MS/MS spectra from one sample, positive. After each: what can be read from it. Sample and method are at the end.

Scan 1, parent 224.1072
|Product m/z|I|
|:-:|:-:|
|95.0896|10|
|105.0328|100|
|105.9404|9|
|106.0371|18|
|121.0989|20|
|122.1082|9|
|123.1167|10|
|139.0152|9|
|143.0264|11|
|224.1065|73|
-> Tentative composition C15H14NO+. RT 187 s.
Fragment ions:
- 105.0328 = C7H5O+ loss of C8H9N
- 224.1065 = C15H14NO+ precursor

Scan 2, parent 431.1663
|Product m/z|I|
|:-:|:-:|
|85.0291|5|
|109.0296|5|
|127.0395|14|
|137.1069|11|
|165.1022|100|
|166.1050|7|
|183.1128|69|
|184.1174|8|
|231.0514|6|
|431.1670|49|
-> Tentative composition C18H27N2O10+. RT 187 s.
Fragment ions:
- 85.0291 = C4H5O2+
- 127.0395 = C6H7O3+
- 137.1069 = C8H13N2+
- 165.1022 = C9H13N2O+
- 183.1128 = C9H15N2O2+
- 431.1670 = C18H27N2O10+ precursor

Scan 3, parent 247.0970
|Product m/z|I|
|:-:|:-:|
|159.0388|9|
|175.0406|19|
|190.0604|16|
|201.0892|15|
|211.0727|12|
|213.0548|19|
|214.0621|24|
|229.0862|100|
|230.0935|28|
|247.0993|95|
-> Tentative formulas, best first: C14H15O4+ (44% of fragment height). The first would be C14H14O4 as [M+H]+. If C14H15O4+: fragments: 229.0862 C14H13O3+, 213.0548 C13H9O3+. Mass differences fit H2O to 229.0862. RT 190 s.

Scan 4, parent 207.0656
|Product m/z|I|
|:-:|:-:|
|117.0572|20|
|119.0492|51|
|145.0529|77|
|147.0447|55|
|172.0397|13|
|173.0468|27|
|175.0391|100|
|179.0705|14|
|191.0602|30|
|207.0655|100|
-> Likely formula C11H10O4 ([M+H]+, ion C11H11O4+). RT 191 s.
Fragment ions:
- 119.0492 = C8H7O+ loss of C3H4O3
- 147.0447 = C9H7O2+ loss of C2H4O2
- 175.0391 = C10H7O3+ loss of CH4O
- 179.0705 = C10H11O3+ loss of CO
- 207.0655 = C11H11O4+ precursor

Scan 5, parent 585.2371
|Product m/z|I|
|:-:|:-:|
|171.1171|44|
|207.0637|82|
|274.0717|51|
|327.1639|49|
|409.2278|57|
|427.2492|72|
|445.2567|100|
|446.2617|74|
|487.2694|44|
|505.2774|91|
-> Tentative composition C28H41O11S+. RT 191 s.

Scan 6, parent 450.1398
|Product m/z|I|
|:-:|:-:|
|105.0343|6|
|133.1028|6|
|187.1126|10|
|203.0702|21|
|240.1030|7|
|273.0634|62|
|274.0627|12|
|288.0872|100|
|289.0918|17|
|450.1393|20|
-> Likely formula C21H23NO10 ([M+H]+, ion C21H24NO10+). RT 191 s.
Fragment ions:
- 105.0343 = C7H5O+
- 187.1126 = C13H15O+
- 203.0702 = C12H11O3+
- 240.1030 = C15H14NO2+
- 273.0634 = C14H11NO5+•
- 274.0627 = C18H10O3+•
- 288.0872 = C15H14NO5+ loss of C6H10O5
- 450.1393 = C21H24NO10+ precursor

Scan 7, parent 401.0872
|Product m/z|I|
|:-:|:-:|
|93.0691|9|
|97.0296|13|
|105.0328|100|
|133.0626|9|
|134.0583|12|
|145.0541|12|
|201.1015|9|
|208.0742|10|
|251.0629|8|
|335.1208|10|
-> Tentative composition C20H17O9+. Another ion of the same compound would help confirm this. RT 192 s.
Fragment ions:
- 93.0691 = C7H9+
- 105.0328 = C7H5O+

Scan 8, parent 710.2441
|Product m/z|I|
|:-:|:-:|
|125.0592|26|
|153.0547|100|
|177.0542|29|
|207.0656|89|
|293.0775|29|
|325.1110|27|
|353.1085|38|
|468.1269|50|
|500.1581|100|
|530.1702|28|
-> Low-mass fragments fit 153.0547 C8H9O3+. RT 193 s.

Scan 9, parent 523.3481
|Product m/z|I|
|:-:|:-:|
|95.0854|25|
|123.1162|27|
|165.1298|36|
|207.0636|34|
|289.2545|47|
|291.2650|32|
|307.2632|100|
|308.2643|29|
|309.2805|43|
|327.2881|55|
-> Low-mass fragments fit 95.0854 C7H11+. RT 194 s.

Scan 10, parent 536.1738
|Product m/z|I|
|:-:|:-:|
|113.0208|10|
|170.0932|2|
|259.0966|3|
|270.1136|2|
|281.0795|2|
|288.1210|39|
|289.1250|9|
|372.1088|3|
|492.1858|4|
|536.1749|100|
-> Tentative composition C23H31NNaO12+. This scan alone may not settle the call. RT 195 s.
Fragment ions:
- 113.0208 = C3H6NaO3+
- 170.0932 = C10H13NNa+
- 259.0966 = C15H15O4+
- 270.1136 = C16H16NO3+
- 281.0795 = C15H14NaO4+
- 288.1210 = C14H19NNaO4+
- 492.1858 = C22H31NNaO10+ loss of CO2
- 536.1749 = C23H31NNaO12+ precursor

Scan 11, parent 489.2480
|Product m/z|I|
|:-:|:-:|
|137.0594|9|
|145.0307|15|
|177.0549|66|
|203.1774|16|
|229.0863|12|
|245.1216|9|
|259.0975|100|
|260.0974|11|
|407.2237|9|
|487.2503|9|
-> Tentative composition C27H37O8+. RT 202 s.
Fragment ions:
- 137.0594 = C8H9O2+
- 177.0549 = C10H9O3+
- 229.0863 = C14H13O3+
- 259.0975 = C15H15O4+

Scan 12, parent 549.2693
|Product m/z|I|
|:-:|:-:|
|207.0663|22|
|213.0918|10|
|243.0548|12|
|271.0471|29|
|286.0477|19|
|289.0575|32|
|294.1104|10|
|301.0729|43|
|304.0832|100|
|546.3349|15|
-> The ion is C29H41O10+. This scan alone may not settle the call. RT 203 s.

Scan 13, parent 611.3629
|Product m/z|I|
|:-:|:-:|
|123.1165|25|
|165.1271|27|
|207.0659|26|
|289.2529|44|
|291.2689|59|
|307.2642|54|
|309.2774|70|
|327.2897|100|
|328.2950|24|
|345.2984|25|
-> Low-mass fragments fit 165.1271 C11H17O+, 123.1165 C9H15+. RT 205 s.

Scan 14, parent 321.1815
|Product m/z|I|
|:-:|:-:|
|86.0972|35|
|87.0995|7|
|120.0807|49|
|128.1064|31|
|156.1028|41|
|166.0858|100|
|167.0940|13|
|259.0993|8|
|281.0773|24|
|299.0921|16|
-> Likely formula C17H24N2O4 ([M+H]+, ion C17H25N2O4+). This scan alone may not settle the call. RT 205 s.
Fragment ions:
- 86.0972 = C5H12N+
- 120.0807 = C8H10N+
- 128.1064 = C7H14NO+ loss of C10H11NO3
- 156.1028 = C8H14NO2+ loss of C9H11NO2
- 166.0858 = C9H12NO2+ loss of C8H13NO2
- 167.0940 = C9H13NO2+•
Chance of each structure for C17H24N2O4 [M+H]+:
- CC(=O)NC(CC(C)C)C(=O)NC(Cc1ccccc1)C(=O)O (15%)
- none of these (85%)

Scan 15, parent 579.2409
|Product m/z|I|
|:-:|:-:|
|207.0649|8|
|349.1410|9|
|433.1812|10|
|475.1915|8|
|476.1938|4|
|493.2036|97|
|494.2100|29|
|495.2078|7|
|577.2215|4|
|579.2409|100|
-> Likely formula C27H40O12 ([M+Na]+, ion C27H40NaO12+). Another ion of the same compound would help confirm this. RT 207 s.
Fragment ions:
- 207.0649 = C11H11O4+
- 493.2036 = C23H34NaO10+ loss of C4H6O2
- 579.2409 = C27H40NaO12+ precursor

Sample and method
Sample origin: Citrus sinensis
Acquired on: maXis 4G
Preparation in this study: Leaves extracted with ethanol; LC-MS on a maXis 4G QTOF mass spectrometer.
Material: leaf
Extract: ethanol
Method: maXis 4G LC-MS
Data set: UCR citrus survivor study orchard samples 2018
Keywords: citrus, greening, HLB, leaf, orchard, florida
